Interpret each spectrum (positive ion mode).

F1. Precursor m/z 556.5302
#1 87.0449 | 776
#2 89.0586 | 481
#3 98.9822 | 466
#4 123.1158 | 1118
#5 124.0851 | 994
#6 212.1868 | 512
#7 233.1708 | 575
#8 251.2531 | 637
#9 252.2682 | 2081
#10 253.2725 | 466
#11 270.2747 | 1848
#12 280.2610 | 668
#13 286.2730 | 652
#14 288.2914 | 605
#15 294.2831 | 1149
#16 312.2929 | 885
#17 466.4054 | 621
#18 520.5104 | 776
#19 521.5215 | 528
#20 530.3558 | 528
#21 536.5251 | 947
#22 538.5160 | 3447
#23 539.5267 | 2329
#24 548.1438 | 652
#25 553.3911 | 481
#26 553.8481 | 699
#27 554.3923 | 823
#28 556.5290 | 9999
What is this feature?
Likely the lipid Cer 34:0;O3 (C34H69NO4, [M+H]+). RT 554 s.

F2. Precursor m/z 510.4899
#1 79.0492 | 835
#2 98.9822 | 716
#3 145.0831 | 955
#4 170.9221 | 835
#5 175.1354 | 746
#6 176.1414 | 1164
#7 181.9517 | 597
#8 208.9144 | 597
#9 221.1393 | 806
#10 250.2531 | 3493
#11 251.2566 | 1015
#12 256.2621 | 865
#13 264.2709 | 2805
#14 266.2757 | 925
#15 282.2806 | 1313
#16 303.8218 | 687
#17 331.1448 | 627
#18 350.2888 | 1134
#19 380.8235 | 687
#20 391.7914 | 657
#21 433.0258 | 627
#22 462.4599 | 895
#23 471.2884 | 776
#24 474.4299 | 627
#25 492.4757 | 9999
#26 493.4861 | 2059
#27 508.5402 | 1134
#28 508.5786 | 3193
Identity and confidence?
Ion C32H64NO3+, likely [M+H]+ of C32H63NO3; structure open. Class: Sphingolipids. Estimated probability 0.80. RT 554 s.
Peaks: 250.2531: C17H32N+; 256.2621: C16H34NO+; 492.4757: C32H62NO2+ loss of H2O

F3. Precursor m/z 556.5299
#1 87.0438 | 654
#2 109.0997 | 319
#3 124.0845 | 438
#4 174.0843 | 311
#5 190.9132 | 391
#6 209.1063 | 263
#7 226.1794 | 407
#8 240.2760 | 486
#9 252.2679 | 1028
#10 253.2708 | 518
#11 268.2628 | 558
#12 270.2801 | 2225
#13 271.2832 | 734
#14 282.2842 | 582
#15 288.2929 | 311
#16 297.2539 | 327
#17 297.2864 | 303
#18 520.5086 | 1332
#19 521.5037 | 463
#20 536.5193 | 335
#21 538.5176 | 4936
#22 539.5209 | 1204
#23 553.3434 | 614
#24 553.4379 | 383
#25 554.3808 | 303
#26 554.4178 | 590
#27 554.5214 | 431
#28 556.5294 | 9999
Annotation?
Ion C34H70NO4+, likely [M+H]+ of C34H69NO4; structure open. Class: Sphingolipids. Estimated probability 0.88. RT 555 s.
Peaks: 87.0438: C4H7O2+; 226.1794: C13H24NO2+; 252.2679: C17H34N+; 268.2628: C17H34NO+; 270.2801: C17H36NO+; 520.5086: C34H66NO2+ loss of 2 H2O; 538.5176: C34H68NO3+ loss of H2O; 556.5294: C34H70NO4+ (precursor)

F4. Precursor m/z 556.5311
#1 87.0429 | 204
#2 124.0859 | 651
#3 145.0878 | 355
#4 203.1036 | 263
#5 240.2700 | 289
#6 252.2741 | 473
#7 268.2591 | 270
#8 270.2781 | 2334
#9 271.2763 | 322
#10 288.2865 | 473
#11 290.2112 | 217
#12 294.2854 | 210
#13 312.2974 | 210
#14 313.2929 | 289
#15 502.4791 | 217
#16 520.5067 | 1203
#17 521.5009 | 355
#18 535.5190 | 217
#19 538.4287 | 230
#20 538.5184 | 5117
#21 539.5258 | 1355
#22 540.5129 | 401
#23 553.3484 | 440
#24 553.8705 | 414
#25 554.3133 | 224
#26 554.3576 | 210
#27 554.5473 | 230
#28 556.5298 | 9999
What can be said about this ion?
Ion C34H70NO4+, likely [M+H]+ of C34H69NO4; structure open. Class: Sphingolipids. Estimated probability 0.87. RT 556 s.
Peaks: 270.2781: C17H36NO+; 502.4791: C30H64NO4+ loss of C4H6; 520.5067: C34H66NO2+ loss of 2 H2O; 538.5184: C34H68NO3+ loss of H2O; 556.5298: C34H70NO4+ (precursor)

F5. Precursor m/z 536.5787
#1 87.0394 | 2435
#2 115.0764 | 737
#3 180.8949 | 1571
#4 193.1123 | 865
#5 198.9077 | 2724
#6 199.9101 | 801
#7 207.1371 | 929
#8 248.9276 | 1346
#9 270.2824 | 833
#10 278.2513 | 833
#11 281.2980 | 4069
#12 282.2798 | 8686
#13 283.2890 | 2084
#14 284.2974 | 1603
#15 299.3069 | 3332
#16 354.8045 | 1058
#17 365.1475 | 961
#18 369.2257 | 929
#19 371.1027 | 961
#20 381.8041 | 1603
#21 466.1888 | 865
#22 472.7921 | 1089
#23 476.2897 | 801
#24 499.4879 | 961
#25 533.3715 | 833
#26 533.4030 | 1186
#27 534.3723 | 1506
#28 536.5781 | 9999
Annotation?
Tentative composition C36H74NO+. A better scan would help confirm this. RT 558 s.

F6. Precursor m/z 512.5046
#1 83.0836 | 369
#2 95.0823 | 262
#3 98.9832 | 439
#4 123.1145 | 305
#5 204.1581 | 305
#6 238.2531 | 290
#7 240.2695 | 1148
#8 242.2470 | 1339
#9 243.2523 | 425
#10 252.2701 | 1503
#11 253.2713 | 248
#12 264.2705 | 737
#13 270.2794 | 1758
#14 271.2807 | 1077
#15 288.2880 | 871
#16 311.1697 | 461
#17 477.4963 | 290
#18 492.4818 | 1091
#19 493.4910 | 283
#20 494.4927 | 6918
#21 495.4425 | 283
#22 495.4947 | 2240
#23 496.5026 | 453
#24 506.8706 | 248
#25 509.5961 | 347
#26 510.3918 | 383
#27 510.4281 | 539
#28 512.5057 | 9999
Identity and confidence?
Likely the lipid Cer 32:0;O2 (C32H65NO3, [M+H]+). A better scan would help confirm this. Estimated probability 0.70. RT 559 s.
Peaks: 204.1581: C10H22NO3+; 238.2531: C16H32N+; 240.2695: C16H34N+; 242.2470: C15H32NO+; 270.2794: C17H36NO+; 288.2880: C17H38NO2+; 494.4927: C32H64NO2+ loss of H2O; 512.5057: C32H66NO3+ (precursor)

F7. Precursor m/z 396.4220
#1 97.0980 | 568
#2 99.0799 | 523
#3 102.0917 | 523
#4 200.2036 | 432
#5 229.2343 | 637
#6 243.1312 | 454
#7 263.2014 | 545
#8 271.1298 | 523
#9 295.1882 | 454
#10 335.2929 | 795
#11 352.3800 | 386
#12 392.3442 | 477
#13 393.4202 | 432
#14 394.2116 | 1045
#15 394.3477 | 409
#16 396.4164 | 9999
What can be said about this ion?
Tentative composition C26H54NO+. A better scan would help confirm this. RT 560 s.

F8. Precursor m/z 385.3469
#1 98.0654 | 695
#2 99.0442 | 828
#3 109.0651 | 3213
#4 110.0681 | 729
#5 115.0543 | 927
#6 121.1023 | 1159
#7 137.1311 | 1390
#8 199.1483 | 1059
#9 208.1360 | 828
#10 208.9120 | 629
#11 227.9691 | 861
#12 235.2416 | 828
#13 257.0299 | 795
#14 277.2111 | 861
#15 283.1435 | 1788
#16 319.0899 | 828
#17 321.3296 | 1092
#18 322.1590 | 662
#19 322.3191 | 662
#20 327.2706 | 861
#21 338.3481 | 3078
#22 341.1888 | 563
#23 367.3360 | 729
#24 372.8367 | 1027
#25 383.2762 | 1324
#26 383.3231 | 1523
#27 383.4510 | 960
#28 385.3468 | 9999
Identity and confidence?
Tentative composition C27H45O+. RT 561 s.

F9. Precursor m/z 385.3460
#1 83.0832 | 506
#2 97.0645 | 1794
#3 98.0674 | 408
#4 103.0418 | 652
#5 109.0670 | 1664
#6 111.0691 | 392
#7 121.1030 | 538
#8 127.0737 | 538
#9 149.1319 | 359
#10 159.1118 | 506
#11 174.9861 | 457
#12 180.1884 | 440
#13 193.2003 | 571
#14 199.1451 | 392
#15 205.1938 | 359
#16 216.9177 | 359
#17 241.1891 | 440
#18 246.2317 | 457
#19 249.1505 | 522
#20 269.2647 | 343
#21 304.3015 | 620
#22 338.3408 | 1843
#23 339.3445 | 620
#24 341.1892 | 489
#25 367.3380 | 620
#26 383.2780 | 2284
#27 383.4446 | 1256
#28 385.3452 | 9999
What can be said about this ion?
Tentative composition C27H45O+. RT 561 s.

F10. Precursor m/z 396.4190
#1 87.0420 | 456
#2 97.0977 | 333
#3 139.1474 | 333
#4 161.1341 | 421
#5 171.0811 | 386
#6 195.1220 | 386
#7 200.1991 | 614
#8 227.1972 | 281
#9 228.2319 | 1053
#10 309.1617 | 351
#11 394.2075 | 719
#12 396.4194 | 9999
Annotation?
Tentative composition C26H54NO+. RT 561 s.

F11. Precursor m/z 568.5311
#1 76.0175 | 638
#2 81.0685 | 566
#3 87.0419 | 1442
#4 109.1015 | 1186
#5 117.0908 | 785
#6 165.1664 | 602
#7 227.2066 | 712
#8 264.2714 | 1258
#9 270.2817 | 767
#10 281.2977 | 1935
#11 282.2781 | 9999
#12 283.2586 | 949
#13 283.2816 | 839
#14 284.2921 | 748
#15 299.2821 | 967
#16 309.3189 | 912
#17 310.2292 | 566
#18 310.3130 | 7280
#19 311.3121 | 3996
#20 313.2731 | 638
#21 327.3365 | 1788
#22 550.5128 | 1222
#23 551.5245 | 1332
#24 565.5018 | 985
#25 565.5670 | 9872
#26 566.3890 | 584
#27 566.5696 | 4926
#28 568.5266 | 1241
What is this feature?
Tentative composition C35H70NO4+. RT 562 s.

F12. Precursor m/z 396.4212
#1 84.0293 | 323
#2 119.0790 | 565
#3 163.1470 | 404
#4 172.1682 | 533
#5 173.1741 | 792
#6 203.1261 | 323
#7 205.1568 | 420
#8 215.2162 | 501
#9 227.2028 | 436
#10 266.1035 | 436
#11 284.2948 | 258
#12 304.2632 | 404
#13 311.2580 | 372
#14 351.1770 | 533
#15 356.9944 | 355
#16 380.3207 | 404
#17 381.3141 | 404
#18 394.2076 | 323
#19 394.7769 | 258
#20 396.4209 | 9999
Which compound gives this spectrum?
Tentative composition C26H54NO+. A better scan would help confirm this. RT 563 s.

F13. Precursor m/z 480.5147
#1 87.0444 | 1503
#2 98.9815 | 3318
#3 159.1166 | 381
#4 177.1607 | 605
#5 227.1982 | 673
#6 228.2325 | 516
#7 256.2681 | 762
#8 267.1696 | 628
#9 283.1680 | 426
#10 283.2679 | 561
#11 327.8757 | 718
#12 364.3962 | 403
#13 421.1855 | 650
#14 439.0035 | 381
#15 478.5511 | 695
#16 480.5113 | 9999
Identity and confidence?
Tentative composition C32H66NO+. A better scan would help confirm this. RT 563 s.

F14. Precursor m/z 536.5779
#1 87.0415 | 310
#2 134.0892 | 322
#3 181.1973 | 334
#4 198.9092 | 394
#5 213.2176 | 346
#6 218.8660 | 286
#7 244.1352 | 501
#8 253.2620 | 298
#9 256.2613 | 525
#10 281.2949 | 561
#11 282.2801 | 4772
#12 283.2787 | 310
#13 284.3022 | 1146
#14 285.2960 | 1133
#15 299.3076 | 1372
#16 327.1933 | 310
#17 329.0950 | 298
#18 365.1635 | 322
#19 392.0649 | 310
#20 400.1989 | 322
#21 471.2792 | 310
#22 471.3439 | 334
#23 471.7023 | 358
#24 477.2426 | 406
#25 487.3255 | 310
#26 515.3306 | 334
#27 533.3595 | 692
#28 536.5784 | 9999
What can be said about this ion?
Tentative composition C36H74NO+. A better scan would help confirm this. RT 563 s.

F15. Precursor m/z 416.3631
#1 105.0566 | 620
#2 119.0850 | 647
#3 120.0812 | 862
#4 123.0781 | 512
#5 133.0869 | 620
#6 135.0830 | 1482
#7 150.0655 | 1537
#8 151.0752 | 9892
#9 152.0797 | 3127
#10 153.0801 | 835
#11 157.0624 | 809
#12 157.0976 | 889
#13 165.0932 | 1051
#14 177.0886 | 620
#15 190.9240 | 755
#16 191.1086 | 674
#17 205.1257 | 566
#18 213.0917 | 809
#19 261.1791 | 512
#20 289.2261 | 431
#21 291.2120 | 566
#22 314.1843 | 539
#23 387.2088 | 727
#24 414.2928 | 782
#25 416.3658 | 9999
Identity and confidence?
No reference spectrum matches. No formula scored well. Low-mass fragments fit 120.0812 C8H10N+, 119.0850 C9H11+. RT 564 s.

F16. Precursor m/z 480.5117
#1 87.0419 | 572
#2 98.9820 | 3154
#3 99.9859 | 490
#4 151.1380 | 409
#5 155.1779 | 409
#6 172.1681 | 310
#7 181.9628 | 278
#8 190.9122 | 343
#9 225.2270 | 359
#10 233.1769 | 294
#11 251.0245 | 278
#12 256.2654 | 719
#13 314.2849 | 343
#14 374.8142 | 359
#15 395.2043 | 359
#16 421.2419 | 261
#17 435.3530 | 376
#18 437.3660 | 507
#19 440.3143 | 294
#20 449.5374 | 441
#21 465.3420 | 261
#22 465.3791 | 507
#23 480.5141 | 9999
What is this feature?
Tentative composition C32H66NO+. A better scan would help confirm this. RT 564 s.

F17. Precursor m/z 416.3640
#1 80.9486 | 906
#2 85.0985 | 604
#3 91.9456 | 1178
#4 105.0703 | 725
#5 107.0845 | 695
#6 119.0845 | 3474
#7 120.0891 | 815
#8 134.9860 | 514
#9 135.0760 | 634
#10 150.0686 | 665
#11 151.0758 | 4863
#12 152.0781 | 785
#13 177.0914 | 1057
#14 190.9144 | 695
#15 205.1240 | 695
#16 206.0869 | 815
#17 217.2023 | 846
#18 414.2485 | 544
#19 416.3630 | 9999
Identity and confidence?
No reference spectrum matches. No formula scored well. Low-mass fragments fit 151.0758 C9H11O2+, 119.0845 C9H11+, 107.0845 C8H11+, 105.0703 C8H9+. RT 566 s.

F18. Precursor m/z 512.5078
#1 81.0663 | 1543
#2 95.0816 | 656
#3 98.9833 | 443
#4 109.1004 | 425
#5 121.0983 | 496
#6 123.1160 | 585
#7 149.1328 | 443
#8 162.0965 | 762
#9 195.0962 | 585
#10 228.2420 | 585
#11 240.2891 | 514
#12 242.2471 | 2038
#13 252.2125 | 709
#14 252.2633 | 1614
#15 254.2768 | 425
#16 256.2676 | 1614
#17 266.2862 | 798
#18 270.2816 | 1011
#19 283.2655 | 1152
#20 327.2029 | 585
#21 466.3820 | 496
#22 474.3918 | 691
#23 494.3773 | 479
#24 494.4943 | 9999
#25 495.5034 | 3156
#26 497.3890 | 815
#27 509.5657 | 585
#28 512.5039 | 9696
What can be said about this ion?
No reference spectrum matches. No formula scored well. Mass differences fit H2O to 494.4943. Low-mass fragments fit 123.1160 C9H15+. RT 566 s.

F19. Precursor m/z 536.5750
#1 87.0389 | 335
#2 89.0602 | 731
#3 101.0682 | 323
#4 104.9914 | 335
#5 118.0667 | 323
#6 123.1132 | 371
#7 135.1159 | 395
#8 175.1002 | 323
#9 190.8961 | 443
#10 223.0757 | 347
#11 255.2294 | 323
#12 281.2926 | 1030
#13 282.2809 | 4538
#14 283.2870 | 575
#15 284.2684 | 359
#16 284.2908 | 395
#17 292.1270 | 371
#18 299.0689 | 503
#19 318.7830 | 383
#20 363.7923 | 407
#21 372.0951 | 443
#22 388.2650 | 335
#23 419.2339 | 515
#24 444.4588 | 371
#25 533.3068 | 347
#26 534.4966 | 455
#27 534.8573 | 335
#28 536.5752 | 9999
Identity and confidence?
Tentative composition C36H74NO+. RT 566 s.

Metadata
Organism: Homo sapiens
MS platform: maXis impact HD
Study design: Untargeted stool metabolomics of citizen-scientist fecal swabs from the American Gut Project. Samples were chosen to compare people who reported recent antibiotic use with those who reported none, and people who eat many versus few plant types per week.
Material: stool (fecal swab)
Method: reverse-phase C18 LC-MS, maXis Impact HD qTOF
Extract: 90% ethanol-water
Study: American Gut Phase 1 - Metabolomics
Accession: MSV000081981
